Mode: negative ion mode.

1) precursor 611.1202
[58.971,2]
[124.016,5]
[139.040,10] = C7H7O3-
[151.040,12] = C8H7O3-
[152.012,4]
[165.019,3]
[167.035,100] = C8H7O4-
[187.813,2]
[195.029,11] = C9H7O5-
[257.046,9] = C14H9O5-
[320.068,5]
[342.053,5]
[346.047,10]
[357.078,4] = C22H13O5-
[361.073,9] = C21H13O6-
[374.043,3]
[388.056,14]
[401.069,4]
[417.061,4]
[433.093,56] = C24H17O8-
[539.535,2]
[583.120,16]
[611.121,97] = C33H23O12- (precursor)
-> Ion formula probably C33H23O12-. Energy setting: 27.5.

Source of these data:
Source given for the study: Taxus wallichiana var. chinensis
Instrument: Q Exactive
Title: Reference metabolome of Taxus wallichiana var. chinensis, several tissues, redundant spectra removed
